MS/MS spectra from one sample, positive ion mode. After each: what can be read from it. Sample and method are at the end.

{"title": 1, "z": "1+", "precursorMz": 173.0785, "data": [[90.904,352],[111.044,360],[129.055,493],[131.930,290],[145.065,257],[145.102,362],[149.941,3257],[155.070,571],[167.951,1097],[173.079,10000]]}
Tentative composition C6H14NaO4+. It comes off at 1.2 min.

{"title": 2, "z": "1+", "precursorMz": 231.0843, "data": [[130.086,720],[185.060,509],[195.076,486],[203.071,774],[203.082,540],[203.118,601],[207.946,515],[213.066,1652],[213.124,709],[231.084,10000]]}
Unknown. It comes off at 1.2 min.

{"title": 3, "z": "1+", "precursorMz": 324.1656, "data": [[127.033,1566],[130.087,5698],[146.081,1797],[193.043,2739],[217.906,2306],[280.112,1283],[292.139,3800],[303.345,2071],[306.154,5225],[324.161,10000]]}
Tentative composition C13H26NO8+. It comes off at 1.2 min.

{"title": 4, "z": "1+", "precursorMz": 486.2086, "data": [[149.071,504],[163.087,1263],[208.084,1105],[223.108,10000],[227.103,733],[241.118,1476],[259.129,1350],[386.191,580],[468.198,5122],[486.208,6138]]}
Tentative composition C21H32N3O10+. It comes off at 1.2 min.
Annotated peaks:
m/z 486.208 precursor
m/z 468.198 C21H30N3O9+ (H2O lost)
m/z 259.129 C11H19N2O5+
m/z 241.118 C11H17N2O4+
m/z 227.103 C10H15N2O4+
m/z 223.108 C11H15N2O3+
m/z 208.084 C10H12N2O3+•
m/z 163.087 C9H11N2O+
m/z 149.071 C8H9N2O+

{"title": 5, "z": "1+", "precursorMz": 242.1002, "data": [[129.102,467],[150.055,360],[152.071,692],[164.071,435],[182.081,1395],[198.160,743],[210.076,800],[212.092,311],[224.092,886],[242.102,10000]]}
No annotation. It comes off at 1.2 min.

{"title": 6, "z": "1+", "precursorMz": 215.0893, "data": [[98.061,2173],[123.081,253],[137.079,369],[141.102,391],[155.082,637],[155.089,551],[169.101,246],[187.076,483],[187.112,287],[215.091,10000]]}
Low-mass fragments fit 169.101 C13H13+, 155.082 C7H11N2O2+, 141.102 C7H13N2O+, 98.061 C5H8NO+. It comes off at 1.2 min.

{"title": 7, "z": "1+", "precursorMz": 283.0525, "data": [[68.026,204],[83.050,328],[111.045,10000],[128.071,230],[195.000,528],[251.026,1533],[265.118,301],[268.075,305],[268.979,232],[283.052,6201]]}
Precursor loses CH4O to 251.026. Formula candidates: C17H12ClO2+ 0.42. It comes off at 1.2 min.

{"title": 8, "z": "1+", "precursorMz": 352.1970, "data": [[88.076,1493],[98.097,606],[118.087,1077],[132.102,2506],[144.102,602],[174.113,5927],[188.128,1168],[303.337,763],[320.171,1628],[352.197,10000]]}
Ion C15H30NO8+, likely [M+H]+ of C15H29NO8; structure open. It comes off at 1.2 min.
Annotated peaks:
m/z 352.197 precursor
m/z 320.171 C14H26NO7+ (CH4O lost)
m/z 188.128 C9H18NO3+
m/z 174.113 C8H16NO3+
m/z 144.102 C7H14NO2+
m/z 132.102 C6H14NO2+
m/z 118.087 C5H12NO2+
m/z 98.097 C6H12N+
m/z 88.076 C4H10NO+

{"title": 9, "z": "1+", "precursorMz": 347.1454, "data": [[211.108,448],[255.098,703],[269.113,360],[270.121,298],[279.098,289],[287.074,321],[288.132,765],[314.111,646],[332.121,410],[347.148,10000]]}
Formula candidates: C14H23N2O8+ 0.77. If right, neutral C14H22N2O8, [M+H]+. Under C14H23N2O8+: assigned ions: 279.098 C13H15N2O5+, 269.113 C12H17N2O5+, 255.098 C11H15N2O5+, 211.108 C10H15N2O3+. It comes off at 1.3 min.

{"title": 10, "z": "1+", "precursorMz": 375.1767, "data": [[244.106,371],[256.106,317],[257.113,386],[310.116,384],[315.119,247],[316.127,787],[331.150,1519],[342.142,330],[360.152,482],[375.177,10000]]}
Ion C16H27N2O8+, likely [M+H]+ of C16H26N2O8; structure open. It comes off at 1.3 min.
Annotated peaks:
m/z 375.177 precursor
m/z 342.142 C15H22N2O7+•
m/z 331.150 C14H23N2O7+ (C2H4O lost)
m/z 316.127 C13H20N2O7+•
m/z 315.119 C13H19N2O7+ (C3H8O lost)
m/z 310.116 C14H18N2O6+•
m/z 257.113 C11H17N2O5+
m/z 256.106 C11H16N2O5+•
m/z 244.106 C10H16N2O5+•

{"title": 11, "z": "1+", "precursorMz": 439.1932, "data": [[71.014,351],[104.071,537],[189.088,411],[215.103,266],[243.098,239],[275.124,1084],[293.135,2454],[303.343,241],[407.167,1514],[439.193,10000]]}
Low-mass fragments fit 104.071 C4H10NO2+. It comes off at 1.3 min.

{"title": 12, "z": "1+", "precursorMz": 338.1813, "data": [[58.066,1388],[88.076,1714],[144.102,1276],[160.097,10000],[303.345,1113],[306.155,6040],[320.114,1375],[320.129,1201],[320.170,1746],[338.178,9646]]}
Ion C14H28NO8+, likely [M+H]+ of C14H27NO8; structure open. It comes off at 1.4 min.
Annotated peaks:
m/z 306.155 C13H24NO7+ (CH4O lost)
m/z 160.097 C7H14NO3+
m/z 144.102 C7H14NO2+
m/z 88.076 C4H10NO+
m/z 58.066 C3H8N+

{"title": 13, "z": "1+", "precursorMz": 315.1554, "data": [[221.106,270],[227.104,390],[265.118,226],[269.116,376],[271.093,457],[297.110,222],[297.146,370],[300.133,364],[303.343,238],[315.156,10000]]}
Tentative composition C14H23N2O6+. A better scan would help confirm this. It comes off at 1.5 min.

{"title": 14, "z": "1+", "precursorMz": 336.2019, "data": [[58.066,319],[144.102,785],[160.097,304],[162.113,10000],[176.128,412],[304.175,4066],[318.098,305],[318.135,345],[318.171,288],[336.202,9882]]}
Ion C15H30NO7+, likely [M+H]+ of C15H29NO7; structure open. It comes off at 1.7 min.
Annotated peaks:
m/z 336.202 precursor
m/z 304.175 C14H26NO6+ (CH4O lost)
m/z 176.128 C8H18NO3+
m/z 162.113 C7H16NO3+
m/z 144.102 C7H14NO2+

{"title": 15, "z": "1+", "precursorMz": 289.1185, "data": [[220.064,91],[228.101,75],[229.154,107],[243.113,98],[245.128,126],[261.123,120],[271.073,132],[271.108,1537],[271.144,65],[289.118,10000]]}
Ion C15H17N2O4+, likely [M+H]+ of C15H16N2O4; structure open. It comes off at 1.7 min.
Annotated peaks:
m/z 289.118 precursor
m/z 271.108 C15H15N2O3+ (H2O lost)
m/z 261.123 C14H17N2O3+ (CO lost)
m/z 243.113 C14H15N2O2+ (CH2O2 lost)

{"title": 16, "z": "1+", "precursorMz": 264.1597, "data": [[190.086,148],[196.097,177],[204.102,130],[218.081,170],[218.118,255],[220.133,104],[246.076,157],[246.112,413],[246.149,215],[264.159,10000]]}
Tentative composition C15H22NO3+. This spectrum alone may not be enough to confirm it. It comes off at 1.7 min.

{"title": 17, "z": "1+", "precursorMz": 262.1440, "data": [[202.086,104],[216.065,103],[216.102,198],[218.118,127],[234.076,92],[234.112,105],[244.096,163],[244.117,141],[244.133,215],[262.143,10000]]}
Composition C15H20NO3+; not identified further. It comes off at 1.7 min.
Annotated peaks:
m/z 262.143 precursor
m/z 234.112 C13H16NO3+ (C2H4 lost)
m/z 218.118 C13H16NO2+ (C2H4O lost)
m/z 216.102 C13H14NO2+ (C2H6O lost)
m/z 202.086 C12H12NO2+ (C3H8O lost)

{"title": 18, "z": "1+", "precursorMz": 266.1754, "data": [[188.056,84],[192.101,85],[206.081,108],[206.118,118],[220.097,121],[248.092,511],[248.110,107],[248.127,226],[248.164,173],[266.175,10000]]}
Precursor loses H2O to 248.164. It comes off at 1.8 min.

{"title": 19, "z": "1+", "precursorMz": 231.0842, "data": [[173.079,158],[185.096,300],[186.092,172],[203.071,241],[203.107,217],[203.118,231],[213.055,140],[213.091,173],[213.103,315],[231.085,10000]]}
Not annotated. It comes off at 1.8 min.

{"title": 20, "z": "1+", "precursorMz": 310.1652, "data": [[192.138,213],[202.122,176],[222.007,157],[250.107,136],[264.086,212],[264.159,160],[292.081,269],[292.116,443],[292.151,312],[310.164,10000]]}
Tentative composition C16H24NO5+. Another ion of the same compound would help confirm this. It comes off at 1.9 min.

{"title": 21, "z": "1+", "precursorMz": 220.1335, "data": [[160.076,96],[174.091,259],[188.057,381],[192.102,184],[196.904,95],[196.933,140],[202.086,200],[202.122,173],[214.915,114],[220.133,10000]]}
Ion C13H18NO2+, likely [M+H]+ of C13H17NO2; structure open. It comes off at 1.9 min.

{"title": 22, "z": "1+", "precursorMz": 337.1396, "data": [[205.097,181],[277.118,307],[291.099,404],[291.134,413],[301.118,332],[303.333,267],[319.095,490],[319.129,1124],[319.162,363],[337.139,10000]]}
Tentative composition C16H21N2O6+. It comes off at 1.9 min.
Annotated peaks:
m/z 337.139 precursor
m/z 319.129 C16H19N2O5+ (H2O lost)
m/z 301.118 C16H17N2O4+ (2 H2O lost)
m/z 291.134 C15H19N2O4+ (CH2O2 lost)
m/z 291.099 C14H15N2O5+ (C2H6O lost)
m/z 205.097 C11H13N2O2+

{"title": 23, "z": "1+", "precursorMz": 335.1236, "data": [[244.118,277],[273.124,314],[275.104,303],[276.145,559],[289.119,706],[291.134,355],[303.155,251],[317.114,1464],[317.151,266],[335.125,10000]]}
Tentative composition C16H19N2O6+. Another ion of the same compound would help confirm this. It comes off at 1.9 min.
Annotated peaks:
m/z 335.125 precursor
m/z 317.114 C16H17N2O5+ (H2O lost)
m/z 291.134 C15H19N2O4+ (CO2 lost)
m/z 289.119 C15H17N2O4+ (CH2O2 lost)
m/z 275.104 C14H15N2O4+ (C2H4O2 lost)
m/z 273.124 C15H17N2O3+ (CH2O3 lost)

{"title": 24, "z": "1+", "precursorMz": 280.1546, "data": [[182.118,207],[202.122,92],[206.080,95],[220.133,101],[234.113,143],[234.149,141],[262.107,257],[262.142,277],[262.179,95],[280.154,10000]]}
Composition C15H22NO4+; not identified further. A better scan would help confirm this. It comes off at 1.9 min.

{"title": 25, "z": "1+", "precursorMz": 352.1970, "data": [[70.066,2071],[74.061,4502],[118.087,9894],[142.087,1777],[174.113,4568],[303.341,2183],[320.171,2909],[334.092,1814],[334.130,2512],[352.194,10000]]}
Ion C15H30NO8+, likely [M+H]+ of C15H29NO8; structure open. A better scan would help confirm this. It comes off at 1.9 min.
Annotated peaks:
m/z 352.194 precursor
m/z 320.171 C14H26NO7+ (CH4O lost)
m/z 174.113 C8H16NO3+
m/z 142.087 C7H12NO2+
m/z 118.087 C5H12NO2+
m/z 74.061 C3H8NO+
m/z 70.066 C4H8N+

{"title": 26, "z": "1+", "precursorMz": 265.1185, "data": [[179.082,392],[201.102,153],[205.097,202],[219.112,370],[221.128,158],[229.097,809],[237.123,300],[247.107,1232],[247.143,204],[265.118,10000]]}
Tentative composition C13H17N2O4+. A better scan would help confirm this. It comes off at 2.0 min.
Annotated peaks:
m/z 265.118 precursor
m/z 247.107 C13H15N2O3+ (H2O lost)
m/z 237.123 C12H17N2O3+ (CO lost)
m/z 229.097 C13H13N2O2+ (2 H2O lost)
m/z 221.128 C12H17N2O2+ (CO2 lost)
m/z 179.082 C9H11N2O2+ (C4H6O2 lost)

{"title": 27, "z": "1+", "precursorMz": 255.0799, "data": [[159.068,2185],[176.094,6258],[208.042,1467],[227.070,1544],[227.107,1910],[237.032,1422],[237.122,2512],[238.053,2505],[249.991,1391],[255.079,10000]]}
Composition C11H15N2O3S+; not identified further. It comes off at 2.0 min.

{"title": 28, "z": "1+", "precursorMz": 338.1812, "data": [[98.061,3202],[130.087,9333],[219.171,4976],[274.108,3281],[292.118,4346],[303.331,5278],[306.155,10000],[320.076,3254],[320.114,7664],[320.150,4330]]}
Tentative composition C14H28NO8+. This spectrum alone may not be enough to confirm it. It comes off at 2.0 min.

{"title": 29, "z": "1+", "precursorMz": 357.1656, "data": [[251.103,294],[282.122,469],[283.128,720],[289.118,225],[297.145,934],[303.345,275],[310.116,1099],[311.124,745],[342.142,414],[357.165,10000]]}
Tentative composition C16H25N2O7+. It comes off at 2.0 min.
Annotated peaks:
m/z 357.165 precursor
m/z 342.142 C15H22N2O7+•
m/z 311.124 C14H19N2O6+ (C2H6O lost)
m/z 310.116 C14H18N2O6+•
m/z 297.145 C14H21N2O5+ (C2H4O2 lost)
m/z 282.122 C13H18N2O5+•
m/z 251.103 C12H15N2O4+

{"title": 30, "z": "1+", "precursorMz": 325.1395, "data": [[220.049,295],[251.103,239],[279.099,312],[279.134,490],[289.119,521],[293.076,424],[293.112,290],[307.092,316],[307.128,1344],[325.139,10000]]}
Ion C15H21N2O6+, likely [M+H]+ of C15H20N2O6; structure open. It comes off at 2.0 min.

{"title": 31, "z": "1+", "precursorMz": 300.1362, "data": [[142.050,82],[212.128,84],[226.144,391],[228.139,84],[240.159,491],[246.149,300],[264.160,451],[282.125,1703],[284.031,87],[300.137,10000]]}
Tentative composition C15H23ClNO3+. It comes off at 2.1 min.
Annotated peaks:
m/z 300.137 precursor
m/z 282.125 C15H21ClNO2+ (H2O lost)
m/z 264.160 C15H22NO3+ (HCl lost)
m/z 246.149 C15H20NO2+ (H3ClO lost)
m/z 240.159 C13H22NO3+ (C2HCl lost)
m/z 228.139 C15H18NO+ (H5ClO2 lost)
m/z 226.144 C12H20NO3+ (C3H3Cl lost)
m/z 212.128 C11H18NO3+ (C4H5Cl lost)
m/z 142.050 C6H8NO3+

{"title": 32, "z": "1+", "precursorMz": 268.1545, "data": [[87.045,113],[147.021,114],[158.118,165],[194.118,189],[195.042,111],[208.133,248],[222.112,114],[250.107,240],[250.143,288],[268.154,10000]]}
Ion C14H22NO4+, likely [M+H]+ of C14H21NO4; structure open. It comes off at 2.1 min.
Annotated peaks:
m/z 268.154 precursor
m/z 250.143 C14H20NO3+ (H2O lost)
m/z 222.112 C12H16NO3+ (C2H6O lost)
m/z 208.133 C12H18NO2+ (C2H4O2 lost)
m/z 194.118 C11H16NO2+ (C3H6O2 lost)
m/z 158.118 C8H16NO2+
m/z 87.045 C4H7O2+

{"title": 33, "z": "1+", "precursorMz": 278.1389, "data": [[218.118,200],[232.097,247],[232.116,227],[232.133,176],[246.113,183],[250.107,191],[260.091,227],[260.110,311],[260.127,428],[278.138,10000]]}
Tentative composition C15H20NO4+. It comes off at 2.1 min.

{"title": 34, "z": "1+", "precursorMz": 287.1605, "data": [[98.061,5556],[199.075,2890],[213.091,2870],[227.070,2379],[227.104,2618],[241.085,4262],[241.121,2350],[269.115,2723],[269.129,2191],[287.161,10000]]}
Tentative composition C13H23N2O5+. A better scan would help confirm this. It comes off at 2.2 min.

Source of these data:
Listed for the study as a whole: Synechococcus, environmental samples
Instrument: Orbitrap QExactive HF
Preparation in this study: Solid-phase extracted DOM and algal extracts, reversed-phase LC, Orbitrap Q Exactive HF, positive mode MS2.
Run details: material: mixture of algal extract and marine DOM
Study: DOM Interlab-LCMS 2021 - lab15
